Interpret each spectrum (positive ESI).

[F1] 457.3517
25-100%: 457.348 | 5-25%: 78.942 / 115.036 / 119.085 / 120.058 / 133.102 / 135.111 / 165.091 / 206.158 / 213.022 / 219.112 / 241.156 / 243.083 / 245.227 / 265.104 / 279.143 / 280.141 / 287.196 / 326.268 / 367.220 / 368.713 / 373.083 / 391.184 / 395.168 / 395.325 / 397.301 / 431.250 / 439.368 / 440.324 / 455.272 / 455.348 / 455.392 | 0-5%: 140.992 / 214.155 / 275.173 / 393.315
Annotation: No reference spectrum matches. Formula: undetermined. Mass differences fit NH3 to 440.324. Small ions: 135.111 C5H15N2O2+, 133.102 C10H13+. Eluted at 9.3 min.

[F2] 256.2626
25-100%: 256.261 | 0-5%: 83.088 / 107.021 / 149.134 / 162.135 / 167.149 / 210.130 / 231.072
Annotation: The ion is C16H34NO+. This scan alone may not settle the call. Eluted at 9.3 min.

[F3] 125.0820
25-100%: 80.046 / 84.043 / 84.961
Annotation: The ion is C5H9N4+. This scan alone may not settle the call. Eluted at 9.3 min.

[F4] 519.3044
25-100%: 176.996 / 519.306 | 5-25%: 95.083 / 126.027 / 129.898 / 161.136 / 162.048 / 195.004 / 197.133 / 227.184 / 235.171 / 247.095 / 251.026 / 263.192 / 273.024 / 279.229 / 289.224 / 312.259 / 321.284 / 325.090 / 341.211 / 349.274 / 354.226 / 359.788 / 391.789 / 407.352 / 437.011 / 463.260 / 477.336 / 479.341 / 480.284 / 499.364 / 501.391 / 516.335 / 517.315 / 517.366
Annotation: Best ion formula, uncertain: C24H49NaO8P+. This ion alone may not settle the call. Eluted at 9.3 min.

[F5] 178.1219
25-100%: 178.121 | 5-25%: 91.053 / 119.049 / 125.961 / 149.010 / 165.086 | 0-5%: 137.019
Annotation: Best ion formula, uncertain: C11H16NO+. Eluted at 9.3 min.

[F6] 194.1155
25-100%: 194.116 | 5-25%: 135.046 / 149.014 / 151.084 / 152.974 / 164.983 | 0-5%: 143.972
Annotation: Best ion formula, uncertain: C11H16NO2+. This scan alone may not settle the call. Eluted at 9.3 min.

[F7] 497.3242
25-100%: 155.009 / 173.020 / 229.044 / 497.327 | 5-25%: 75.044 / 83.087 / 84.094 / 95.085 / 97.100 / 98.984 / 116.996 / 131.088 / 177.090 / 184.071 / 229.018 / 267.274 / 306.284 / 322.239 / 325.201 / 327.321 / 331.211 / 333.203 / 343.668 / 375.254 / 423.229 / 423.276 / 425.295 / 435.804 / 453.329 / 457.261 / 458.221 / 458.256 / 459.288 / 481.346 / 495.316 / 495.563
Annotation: A weak lead: LPG O-18:1, C24H49O8P, [M+H]+. This scan alone may not settle the call. Eluted at 9.3 min.
Peak formulas, by exact mass: 75.044: C3H7O2+ | 83.087: C6H11+ | 95.085: C7H11+ | 97.100: C7H13+ | 98.984: H4O4P+ | 155.009: C3H8O5P+ | 173.020: C3H10O6P+ | 177.090: C11H13O2+ | 375.254: C23H35O4+ | 453.329: C23H50O6P+ | 497.327: precursor

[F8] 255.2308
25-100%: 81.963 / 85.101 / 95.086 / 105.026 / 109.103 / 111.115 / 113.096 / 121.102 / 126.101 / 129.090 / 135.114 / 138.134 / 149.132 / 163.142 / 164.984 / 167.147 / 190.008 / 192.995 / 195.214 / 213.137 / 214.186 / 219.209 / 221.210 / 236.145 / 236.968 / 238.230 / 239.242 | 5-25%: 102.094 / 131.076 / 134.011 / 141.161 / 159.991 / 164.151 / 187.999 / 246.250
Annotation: The ion is C16H31O2+. Much of the strong signal is not assigned to this ion. Eluted at 9.4 min.

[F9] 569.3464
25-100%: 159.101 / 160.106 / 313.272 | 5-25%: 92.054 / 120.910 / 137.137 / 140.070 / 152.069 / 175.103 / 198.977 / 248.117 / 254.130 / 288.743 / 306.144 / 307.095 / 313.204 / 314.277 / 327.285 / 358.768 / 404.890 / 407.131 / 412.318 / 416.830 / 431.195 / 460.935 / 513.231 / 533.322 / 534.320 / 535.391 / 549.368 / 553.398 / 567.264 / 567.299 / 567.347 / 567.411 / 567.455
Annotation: C27H54O10P+; most likely C27H53O10P as [M+H]+. No structure assigned. Class: Glycerophospholipids. This scan alone may not settle the call. Eluted at 9.4 min.
Peak formulas, by exact mass: 159.101: C8H15O3+ | 198.977: C7H4O5P+ | 313.272: C19H37O3+ | 327.285: C20H39O3+ | 533.322: C27H50O8P+

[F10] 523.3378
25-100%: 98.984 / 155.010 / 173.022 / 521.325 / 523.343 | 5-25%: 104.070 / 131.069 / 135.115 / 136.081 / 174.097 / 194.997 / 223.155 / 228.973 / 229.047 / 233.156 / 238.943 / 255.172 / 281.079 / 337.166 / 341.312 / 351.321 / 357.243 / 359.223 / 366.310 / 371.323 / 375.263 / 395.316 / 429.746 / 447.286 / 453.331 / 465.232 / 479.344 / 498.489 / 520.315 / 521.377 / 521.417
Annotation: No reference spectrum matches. Formula: undetermined. Small ions: 104.070 C4H10NO2+. Eluted at 9.4 min.

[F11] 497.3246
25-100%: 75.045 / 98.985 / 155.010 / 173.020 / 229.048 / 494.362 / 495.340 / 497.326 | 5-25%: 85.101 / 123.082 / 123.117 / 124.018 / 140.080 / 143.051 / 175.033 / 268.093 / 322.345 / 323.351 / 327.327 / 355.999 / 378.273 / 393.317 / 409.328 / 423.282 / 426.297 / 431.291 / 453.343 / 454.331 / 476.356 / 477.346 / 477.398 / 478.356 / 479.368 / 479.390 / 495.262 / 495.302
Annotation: A weak lead: LPG O-18:1, C24H49O8P, [M+H]+. This scan alone may not settle the call. Eluted at 9.4 min.
Peak formulas, by exact mass: 75.045: C3H7O2+ | 85.101: C6H13+ | 98.985: H4O4P+ | 123.117: C9H15+ | 155.010: C3H8O5P+ | 173.020: C3H10O6P+ | 327.327: C21H43O2+ | 423.282: C21H44O6P+ | 431.291: C23H44O5P+ | 497.326: precursor

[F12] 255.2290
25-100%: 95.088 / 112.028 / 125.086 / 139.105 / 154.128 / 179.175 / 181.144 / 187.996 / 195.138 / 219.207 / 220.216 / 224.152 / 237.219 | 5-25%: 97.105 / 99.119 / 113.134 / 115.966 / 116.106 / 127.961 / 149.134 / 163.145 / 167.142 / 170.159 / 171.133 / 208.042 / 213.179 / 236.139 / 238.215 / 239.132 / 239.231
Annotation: The ion is C16H31O2+. This scan alone may not settle the call. Much of the strong signal is not assigned to this ion. Eluted at 9.5 min.

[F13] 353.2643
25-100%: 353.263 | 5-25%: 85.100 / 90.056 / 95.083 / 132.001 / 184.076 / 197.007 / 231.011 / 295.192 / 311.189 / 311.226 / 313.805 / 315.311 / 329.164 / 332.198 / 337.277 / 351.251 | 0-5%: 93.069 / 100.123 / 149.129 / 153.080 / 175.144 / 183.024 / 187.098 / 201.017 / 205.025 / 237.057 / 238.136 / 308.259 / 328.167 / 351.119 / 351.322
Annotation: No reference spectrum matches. Formula: undetermined. Small ions: 90.056 C3H8NO2+, 85.100 C6H13+. Eluted at 9.5 min.

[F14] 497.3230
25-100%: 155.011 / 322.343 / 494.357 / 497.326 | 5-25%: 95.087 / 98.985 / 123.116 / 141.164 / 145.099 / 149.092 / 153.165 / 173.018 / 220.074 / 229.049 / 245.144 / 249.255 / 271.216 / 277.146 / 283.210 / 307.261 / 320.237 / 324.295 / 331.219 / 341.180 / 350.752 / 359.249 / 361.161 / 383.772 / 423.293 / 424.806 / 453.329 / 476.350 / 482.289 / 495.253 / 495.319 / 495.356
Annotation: A weak lead: LPG O-18:1, C24H49O8P, [M+H]+. Eluted at 9.5 min.

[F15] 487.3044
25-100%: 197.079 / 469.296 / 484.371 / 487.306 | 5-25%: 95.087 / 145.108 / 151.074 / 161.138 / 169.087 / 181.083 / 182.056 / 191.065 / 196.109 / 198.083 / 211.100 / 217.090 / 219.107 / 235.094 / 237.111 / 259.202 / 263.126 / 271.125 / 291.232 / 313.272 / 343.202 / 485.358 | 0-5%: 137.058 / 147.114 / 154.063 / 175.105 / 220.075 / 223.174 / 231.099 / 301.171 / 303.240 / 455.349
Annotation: Best ion formula, uncertain: C29H43O6+. Eluted at 9.5 min.
Peak formulas, by exact mass: 95.087: C7H11+ | 137.058: C8H9O2+ | 151.074: C9H11O2+ | 197.079: C10H13O4+ | 231.099: C14H15O3+ | 235.094: C13H15O4+ | 237.111: C13H17O4+ | 263.126: C15H19O4+ | 291.232: C19H31O2+ | 313.272: C19H37O3+ | 469.296: C29H41O5+ | 487.306: precursor

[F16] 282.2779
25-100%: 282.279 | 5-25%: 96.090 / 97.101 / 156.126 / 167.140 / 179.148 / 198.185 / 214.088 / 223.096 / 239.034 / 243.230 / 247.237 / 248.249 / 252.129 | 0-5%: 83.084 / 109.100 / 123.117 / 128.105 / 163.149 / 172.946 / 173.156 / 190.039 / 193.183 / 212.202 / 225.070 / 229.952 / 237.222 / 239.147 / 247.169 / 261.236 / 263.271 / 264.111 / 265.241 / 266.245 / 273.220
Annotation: Best ion formula, uncertain: C18H36NO+. Eluted at 9.5 min.

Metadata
Sample origin: Mus musculus
Instrument: maXis
Sample metadata: antibiotics: none; health: FVB, NASH driven HCC, no IgA; material: feces; method: reverse phase C18, ESI positive, maXis Impact HD; strain: FVB; genotype: Iga knockout; treatment: high-fat diet; extract: ethanol-water (9:1); time: 5 months
Study: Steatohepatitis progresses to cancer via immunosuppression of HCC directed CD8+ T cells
